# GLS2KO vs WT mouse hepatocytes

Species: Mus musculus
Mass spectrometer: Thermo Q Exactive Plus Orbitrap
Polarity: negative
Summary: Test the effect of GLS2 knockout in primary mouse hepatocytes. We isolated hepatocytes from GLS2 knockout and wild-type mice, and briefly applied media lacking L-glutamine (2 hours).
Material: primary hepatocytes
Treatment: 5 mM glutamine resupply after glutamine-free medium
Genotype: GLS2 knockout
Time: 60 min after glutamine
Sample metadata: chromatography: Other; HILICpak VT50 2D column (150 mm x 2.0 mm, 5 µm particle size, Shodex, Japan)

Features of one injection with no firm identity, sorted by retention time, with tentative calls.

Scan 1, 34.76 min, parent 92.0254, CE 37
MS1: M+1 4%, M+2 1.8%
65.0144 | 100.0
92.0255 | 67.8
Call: The ion is C4H2N3-. Possibly formed in the source.
Assigned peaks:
  92.0255 = C4H2N3- (precursor)
  65.0144 = C3HN2- loss of HCN

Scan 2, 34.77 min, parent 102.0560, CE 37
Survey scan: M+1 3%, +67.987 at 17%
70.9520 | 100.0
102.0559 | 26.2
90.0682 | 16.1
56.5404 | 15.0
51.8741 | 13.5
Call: The ion is C4H8NO2-. Possibly formed in the source. Some main peaks are unassigned, so the spectrum may be mixed.

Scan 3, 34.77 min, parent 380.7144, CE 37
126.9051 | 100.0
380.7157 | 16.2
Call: Likely inorganic or metal-containing ion.

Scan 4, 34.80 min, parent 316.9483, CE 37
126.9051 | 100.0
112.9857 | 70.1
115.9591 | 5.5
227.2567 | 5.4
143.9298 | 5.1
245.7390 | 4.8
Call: Likely inorganic or metal-containing ion. The spectrum may be mixed.

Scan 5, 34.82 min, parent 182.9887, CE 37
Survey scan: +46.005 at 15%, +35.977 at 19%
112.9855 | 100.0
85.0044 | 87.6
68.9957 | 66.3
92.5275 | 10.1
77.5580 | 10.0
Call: The ion is C3HF6O2-.
Assigned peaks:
  112.9855 = C2F3O2- loss of CHF3
  68.9957 = CF3-

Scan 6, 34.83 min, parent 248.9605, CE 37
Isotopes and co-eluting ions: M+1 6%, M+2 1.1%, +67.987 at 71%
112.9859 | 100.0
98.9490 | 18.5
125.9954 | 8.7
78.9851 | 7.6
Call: Likely inorganic or metal-containing ion.

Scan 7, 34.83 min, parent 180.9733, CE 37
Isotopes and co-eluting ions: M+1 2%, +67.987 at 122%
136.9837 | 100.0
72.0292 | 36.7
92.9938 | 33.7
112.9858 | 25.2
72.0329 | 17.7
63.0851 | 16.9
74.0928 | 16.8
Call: Ion C3HF3NaO4-, likely [M-H+HCOONa]- of C2HF3O2; structure open. This ion alone may not settle the call.
Assigned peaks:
  136.9837 = C2HF3NaO2- loss of CO2
  112.9858 = C2F3O2- loss of CHNaO2

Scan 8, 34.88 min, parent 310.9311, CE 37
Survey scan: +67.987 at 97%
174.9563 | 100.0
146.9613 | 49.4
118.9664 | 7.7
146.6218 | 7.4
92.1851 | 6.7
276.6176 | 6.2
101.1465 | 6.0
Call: Likely inorganic or metal-containing ion.

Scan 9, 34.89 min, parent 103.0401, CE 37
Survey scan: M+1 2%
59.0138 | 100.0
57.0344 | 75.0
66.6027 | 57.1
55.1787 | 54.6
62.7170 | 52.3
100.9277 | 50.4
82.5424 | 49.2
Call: The ion is C4H7O3-. Some main peaks are unassigned, so the spectrum may be mixed.

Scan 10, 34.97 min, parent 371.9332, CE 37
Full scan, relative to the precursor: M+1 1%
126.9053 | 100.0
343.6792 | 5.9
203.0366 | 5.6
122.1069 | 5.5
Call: Likely inorganic or metal-containing ion.

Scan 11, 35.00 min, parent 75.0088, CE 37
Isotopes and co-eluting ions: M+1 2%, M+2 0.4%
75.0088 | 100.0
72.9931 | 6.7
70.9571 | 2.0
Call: The ion is C2H3O3-. Possibly formed in the source.

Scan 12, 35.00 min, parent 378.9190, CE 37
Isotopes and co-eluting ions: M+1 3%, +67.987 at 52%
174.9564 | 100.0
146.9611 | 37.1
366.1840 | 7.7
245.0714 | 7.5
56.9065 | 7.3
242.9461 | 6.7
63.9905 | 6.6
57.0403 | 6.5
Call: Likely inorganic or metal-containing ion.

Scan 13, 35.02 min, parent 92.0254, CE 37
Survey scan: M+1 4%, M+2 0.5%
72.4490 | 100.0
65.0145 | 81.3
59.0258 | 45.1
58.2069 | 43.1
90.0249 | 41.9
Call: Ion C4H2N3-, likely [M-H]- of C4H3N3; structure open. Some main peaks are unassigned, so the spectrum may be mixed.

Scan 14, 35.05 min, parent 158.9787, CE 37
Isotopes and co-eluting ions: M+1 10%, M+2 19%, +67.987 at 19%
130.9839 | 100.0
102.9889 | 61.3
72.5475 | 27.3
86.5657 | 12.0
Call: Likely magnesium adduct ion: MgC3H3O6-.

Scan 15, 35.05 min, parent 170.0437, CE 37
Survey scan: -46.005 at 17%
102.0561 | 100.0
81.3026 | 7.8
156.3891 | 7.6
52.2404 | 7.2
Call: Tentative composition C5H9NNaO4-. This ion alone may not settle the call.
Assigned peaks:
  102.0561 = C4H8NO2- loss of CHNaO2
